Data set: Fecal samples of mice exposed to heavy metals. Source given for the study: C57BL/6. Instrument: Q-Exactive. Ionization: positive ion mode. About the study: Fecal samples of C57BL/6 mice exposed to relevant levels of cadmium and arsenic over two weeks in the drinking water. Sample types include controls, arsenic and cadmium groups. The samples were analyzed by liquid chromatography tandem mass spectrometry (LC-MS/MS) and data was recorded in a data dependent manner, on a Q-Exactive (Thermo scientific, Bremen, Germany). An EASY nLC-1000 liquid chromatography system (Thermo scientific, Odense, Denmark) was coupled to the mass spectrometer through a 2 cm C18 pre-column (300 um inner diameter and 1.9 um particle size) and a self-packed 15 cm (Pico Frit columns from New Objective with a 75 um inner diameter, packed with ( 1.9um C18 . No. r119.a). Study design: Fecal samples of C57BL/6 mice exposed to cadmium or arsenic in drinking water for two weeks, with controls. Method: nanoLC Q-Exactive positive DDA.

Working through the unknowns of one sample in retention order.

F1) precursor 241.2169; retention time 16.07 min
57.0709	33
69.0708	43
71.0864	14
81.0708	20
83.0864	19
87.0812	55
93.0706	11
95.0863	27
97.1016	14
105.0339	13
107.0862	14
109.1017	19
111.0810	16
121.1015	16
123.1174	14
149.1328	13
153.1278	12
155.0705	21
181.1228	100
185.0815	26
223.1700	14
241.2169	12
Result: Ion C15H29O2+, likely [M+H]+ of C15H28O2; structure open. Confidence 0.94.
Fragment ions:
- 57.0709 C4H9+
- 69.0708 C5H9+
- 71.0864 C5H11+
- 81.0708 C6H9+
- 83.0864 C6H11+
- 87.0812 C5H11O+
- 93.0706 C7H9+
- 95.0863 C7H11+
- 97.1016 C7H13+
- 107.0862 C8H11+
- 109.1017 C8H13+
- 111.0810 C7H11O+
- 121.1015 C9H13+
- 123.1174 C9H15+
- 153.1278 C10H17O+ (loss of C5H12O)
- 241.2169 precursor

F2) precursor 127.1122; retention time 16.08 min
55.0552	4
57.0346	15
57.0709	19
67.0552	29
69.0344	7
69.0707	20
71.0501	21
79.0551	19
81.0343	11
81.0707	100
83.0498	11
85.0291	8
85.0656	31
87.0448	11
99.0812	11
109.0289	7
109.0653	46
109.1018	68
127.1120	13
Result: Ion C8H15O+, likely [M+H]+ of C8H14O; structure open. Confidence 0.86.
Fragment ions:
- 55.0552 C4H7+ (loss of C4H8O)
- 57.0346 C3H5O+ (loss of C5H10)
- 57.0709 C4H9+ (loss of C4H6O)
- 67.0552 C5H7+ (loss of C3H8O)
- 69.0344 C4H5O+ (loss of C4H10)
- 69.0707 C5H9+ (loss of C3H6O)
- 71.0501 C4H7O+ (loss of C4H8)
- 79.0551 C6H7+ (loss of C2H8O)
- 81.0707 C6H9+ (loss of C2H6O)
- 83.0498 C5H7O+ (loss of C3H8)
- 85.0656 C5H9O+ (loss of C3H6)
- 99.0812 C6H11O+ (loss of C2H4)
- 109.1018 C8H13+ (loss of H2O)
- 127.1120 precursor

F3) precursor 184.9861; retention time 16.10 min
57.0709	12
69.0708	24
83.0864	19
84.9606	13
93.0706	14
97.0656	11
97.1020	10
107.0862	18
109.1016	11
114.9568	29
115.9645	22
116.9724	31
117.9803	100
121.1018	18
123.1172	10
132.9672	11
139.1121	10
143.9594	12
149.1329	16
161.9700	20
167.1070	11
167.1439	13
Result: No annotation.

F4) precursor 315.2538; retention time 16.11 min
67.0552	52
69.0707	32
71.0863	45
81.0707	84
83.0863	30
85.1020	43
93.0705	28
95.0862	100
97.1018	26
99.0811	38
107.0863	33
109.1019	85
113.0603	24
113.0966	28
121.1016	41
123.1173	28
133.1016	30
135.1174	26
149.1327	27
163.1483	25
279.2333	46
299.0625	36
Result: A weak lead: FA 18:1;O2, C18H34O4, [M+H]+. Confidence 0.51.
Fragment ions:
- 67.0552 C5H7+
- 69.0707 C5H9+
- 71.0863 C5H11+
- 81.0707 C6H9+
- 83.0863 C6H11+
- 85.1020 C6H13+
- 93.0705 C7H9+
- 95.0862 C7H11+
- 97.1018 C7H13+
- 99.0811 C6H11O+
- 107.0863 C8H11+
- 109.1019 C8H13+
- 113.0603 C6H9O2+
- 113.0966 C7H13O+
- 121.1016 C9H13+
- 123.1173 C9H15+
- 133.1016 C10H13+
- 135.1174 C10H15+
- 149.1327 C11H17+
- 163.1483 C12H19+
- 279.2333 C18H31O2+ (loss of 2 H2O)

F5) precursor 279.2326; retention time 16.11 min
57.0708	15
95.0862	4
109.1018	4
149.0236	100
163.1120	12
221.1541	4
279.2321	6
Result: Ion formula C18H31O2+; adduct and structure open. Some main peaks are unassigned, so the spectrum may be mixed.

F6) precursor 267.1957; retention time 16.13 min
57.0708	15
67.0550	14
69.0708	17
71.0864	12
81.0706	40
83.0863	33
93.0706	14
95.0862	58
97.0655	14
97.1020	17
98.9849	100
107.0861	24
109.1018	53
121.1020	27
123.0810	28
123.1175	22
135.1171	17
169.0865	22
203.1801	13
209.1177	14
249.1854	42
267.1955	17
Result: Ion formula C16H27O3+; adduct and structure open. Confidence 0.99.
Fragment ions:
- 57.0708 C4H9+
- 67.0550 C5H7+
- 69.0708 C5H9+
- 71.0864 C5H11+
- 81.0706 C6H9+
- 83.0863 C6H11+
- 93.0706 C7H9+
- 95.0862 C7H11+
- 97.0655 C6H9O+
- 97.1020 C7H13+
- 107.0861 C8H11+
- 109.1018 C8H13+
- 121.1020 C9H13+
- 123.0810 C8H11O+
- 123.1175 C9H15+
- 135.1171 C10H15+
- 169.0865 C9H13O3+ (loss of C7H14)
- 203.1801 C15H23+ (loss of CH2O2 + H2O)
- 209.1177 C12H17O3+ (loss of C4H10)
- 249.1854 C16H25O2+ (loss of H2O)
- 267.1955 precursor

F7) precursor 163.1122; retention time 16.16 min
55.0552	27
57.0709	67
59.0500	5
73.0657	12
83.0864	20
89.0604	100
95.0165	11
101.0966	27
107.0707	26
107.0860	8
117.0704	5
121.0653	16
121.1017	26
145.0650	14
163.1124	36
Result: Ion formula C11H15O+; adduct and structure open.

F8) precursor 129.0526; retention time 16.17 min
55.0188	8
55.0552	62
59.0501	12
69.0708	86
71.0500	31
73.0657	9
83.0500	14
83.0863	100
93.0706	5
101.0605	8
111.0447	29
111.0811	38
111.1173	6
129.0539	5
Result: Ion formula C4H10NaO3+; adduct and structure open. This ion alone may not settle the call. Some main peaks are unassigned, so the spectrum may be mixed.

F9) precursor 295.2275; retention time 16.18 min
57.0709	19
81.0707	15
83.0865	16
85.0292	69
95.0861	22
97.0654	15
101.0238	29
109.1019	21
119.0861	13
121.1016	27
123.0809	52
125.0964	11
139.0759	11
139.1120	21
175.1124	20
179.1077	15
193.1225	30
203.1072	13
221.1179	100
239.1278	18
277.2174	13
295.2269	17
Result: Ion formula C18H31O3+; adduct and structure open. Confidence 1.00.
Fragment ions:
- 57.0709 C4H9+
- 81.0707 C6H9+
- 83.0865 C6H11+
- 85.0292 C4H5O2+
- 95.0861 C7H11+
- 97.0654 C6H9O+
- 101.0238 C4H5O3+
- 109.1019 C8H13+
- 119.0861 C9H11+
- 121.1016 C9H13+
- 123.0809 C8H11O+
- 125.0964 C8H13O+
- 139.0759 C8H11O2+
- 139.1120 C9H15O+
- 179.1077 C11H15O2+
- 277.2174 C18H29O2+ (loss of H2O)
- 295.2269 precursor

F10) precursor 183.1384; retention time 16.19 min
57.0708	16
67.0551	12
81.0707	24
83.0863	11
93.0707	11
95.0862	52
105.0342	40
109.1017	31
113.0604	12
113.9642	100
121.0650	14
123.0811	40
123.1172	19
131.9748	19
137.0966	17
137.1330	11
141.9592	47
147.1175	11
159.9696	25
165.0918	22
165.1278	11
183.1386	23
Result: Ion C11H19O2+, likely [M+H]+ of C11H18O2; structure open. Confidence 0.91.
Fragment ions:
- 57.0708 C4H9+
- 67.0551 C5H7+
- 81.0707 C6H9+
- 83.0863 C6H11+
- 93.0707 C7H9+ (loss of C4H10O2)
- 95.0862 C7H11+ (loss of C4H8O2)
- 109.1017 C8H13+ (loss of C3H6O2)
- 113.0604 C6H9O2+ (loss of C5H10)
- 121.0650 C8H9O+ (loss of C3H10O)
- 123.0811 C8H11O+ (loss of C3H8O)
- 123.1172 C9H15+ (loss of C2H4O2)
- 137.0966 C9H13O+ (loss of C2H6O)
- 137.1330 C10H17+ (loss of CH2O2)
- 147.1175 C11H15+ (loss of 2 H2O)
- 165.1278 C11H17O+ (loss of H2O)
- 183.1386 precursor

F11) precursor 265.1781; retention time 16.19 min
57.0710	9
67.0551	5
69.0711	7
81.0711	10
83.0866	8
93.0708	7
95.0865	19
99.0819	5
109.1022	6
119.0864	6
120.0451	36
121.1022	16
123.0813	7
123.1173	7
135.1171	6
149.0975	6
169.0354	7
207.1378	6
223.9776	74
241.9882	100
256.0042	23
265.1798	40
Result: Best ion formula, uncertain: C14H26NaO3+. This scan alone may not settle the call. Some main peaks are unassigned, so the spectrum may be mixed.

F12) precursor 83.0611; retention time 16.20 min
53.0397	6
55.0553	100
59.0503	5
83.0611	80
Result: Ion C4H7N2+, likely [M+H]+ of C4H6N2; structure open.

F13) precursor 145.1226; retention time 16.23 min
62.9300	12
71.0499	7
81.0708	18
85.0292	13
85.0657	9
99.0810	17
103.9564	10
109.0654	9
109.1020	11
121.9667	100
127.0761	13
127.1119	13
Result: Ion C8H17O2+, likely [M+H]+ of C8H16O2; structure open. Some main peaks are unassigned, so the spectrum may be mixed.

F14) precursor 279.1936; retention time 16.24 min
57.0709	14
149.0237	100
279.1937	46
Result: Ion formula C15H28NaO3+; adduct and structure open. This ion alone may not settle the call.

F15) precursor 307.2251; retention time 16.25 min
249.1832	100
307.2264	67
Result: Ion C17H32NaO3+, likely [M+Na]+ of C17H32O3; structure open. Confidence 0.74.
Fragment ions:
- 249.1832 C14H26NaO2+ (loss of C3H6O)
- 307.2264 precursor

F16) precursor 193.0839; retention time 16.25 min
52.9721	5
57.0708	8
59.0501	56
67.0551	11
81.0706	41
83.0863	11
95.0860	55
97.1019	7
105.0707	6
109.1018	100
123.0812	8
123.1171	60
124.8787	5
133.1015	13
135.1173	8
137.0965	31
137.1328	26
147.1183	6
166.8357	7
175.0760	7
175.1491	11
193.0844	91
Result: Ion C9H14NaO3+, likely [M+Na]+ of C9H14O3; structure open. This ion alone may not settle the call. Confidence 0.85.
Fragment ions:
- 57.0708 C4H9+
- 59.0501 C3H7O+
- 67.0551 C5H7+
- 81.0706 C6H9+
- 83.0863 C6H11+
- 95.0860 C7H11+ (loss of C2H3NaO3)
- 97.1019 C7H13+ (loss of C2HNaO3)
- 105.0707 C8H9+ (loss of CH5NaO3)
- 109.1018 C8H13+ (loss of CHNaO3)
- 123.0812 C8H11O+ (loss of CH3NaO2)
- 193.0844 precursor

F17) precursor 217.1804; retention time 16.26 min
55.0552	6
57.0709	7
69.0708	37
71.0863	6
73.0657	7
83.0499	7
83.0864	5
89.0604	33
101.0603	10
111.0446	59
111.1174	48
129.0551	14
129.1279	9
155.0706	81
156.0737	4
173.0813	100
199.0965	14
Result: Ion C12H25O3+, likely [M+H]+ of C12H24O3; structure open.

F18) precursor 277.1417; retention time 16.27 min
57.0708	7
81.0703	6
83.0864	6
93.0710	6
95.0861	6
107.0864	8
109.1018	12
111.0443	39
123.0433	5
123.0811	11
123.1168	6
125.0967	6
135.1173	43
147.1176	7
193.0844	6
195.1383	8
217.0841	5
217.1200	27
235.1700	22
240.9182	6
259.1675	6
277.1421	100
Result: Ion C14H22NaO4+, likely [M+Na]+ of C14H22O4; structure open. Confidence 0.83.
Fragment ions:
- 57.0708 C4H9+
- 81.0703 C6H9+
- 83.0864 C6H11+
- 93.0710 C7H9+
- 95.0861 C7H11+
- 107.0864 C8H11+
- 109.1018 C8H13+
- 111.0443 C6H7O2+
- 123.0433 C5H8NaO2+
- 123.0811 C8H11O+
- 123.1168 C9H15+
- 125.0967 C8H13O+
- 135.1173 C10H15+
- 147.1176 C11H15+
- 193.0844 C9H14NaO3+ (loss of C5H8O)
- 195.1383 C12H19O2+ (loss of C2H3NaO2)
- 217.0841 C11H14NaO3+ (loss of C3H8O)
- 277.1421 precursor

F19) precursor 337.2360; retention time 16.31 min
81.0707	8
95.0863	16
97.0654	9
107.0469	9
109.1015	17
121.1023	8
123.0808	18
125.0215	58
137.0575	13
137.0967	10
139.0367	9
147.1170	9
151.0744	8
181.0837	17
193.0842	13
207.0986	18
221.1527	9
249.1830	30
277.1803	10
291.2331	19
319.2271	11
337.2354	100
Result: Best ion formula, uncertain: C18H34NaO4+. Confidence 0.81.
Chance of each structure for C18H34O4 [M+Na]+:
- 0.17 CCCCC(CC)CC1(C)CC(CC)C(CC(=O)OC)OO1
- 0.04 18-hydroxy-(9,10)-epoxy-octadecanoate, O=C(O)CCCCCCCC1OC1CCCCCCCCO
- 0.79 something else
Fragment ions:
- 81.0707 C6H9+
- 95.0863 C7H11+
- 97.0654 C6H9O+
- 107.0469 C5H8NaO+
- 109.1015 C8H13+
- 121.1023 C9H13+
- 123.0808 C8H11O+
- 125.0215 C4H6NaO3+
- 137.0575 C6H10NaO2+
- 137.0967 C9H13O+
- 139.0367 C5H8NaO3+
- 147.1170 C11H15+
- 151.0744 C7H12NaO2+
- 181.0837 C8H14NaO3+
- 193.0842 C9H14NaO3+
- 221.1527 C12H22NaO2+
- 249.1830 C14H26NaO2+ (loss of C4H8O2)
- 277.1803 C15H26NaO3+ (loss of C3H8O)
- 319.2271 C18H32NaO3+ (loss of H2O)
- 337.2354 precursor

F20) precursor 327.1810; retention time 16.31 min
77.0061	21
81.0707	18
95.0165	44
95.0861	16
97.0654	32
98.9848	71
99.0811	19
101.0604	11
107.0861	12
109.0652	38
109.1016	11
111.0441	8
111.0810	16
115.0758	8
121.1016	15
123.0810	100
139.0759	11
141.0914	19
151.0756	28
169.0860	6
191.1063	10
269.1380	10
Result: Fragments with one fitting formula: 121.1016 C9H13+, 111.0810 C7H11O+, 109.1016 C8H13+, 107.0861 C8H11+, 101.0604 C5H9O2+, 99.0811 C6H11O+, 97.0654 C6H9O+, 95.0861 C7H11+, 81.0707 C6H9+.

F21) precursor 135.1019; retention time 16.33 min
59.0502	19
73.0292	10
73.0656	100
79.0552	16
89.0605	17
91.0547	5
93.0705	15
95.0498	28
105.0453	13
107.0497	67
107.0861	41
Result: [M+H]+ of C6H14O3, probably 2-(2-Ethoxyethoxy)ethanol, CCOCCOCCO.

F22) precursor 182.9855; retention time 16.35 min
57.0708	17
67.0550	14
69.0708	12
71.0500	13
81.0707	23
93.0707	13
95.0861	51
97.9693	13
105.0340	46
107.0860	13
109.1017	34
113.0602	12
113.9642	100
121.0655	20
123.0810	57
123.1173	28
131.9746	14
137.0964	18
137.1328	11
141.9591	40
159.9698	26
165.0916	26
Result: Not annotated.
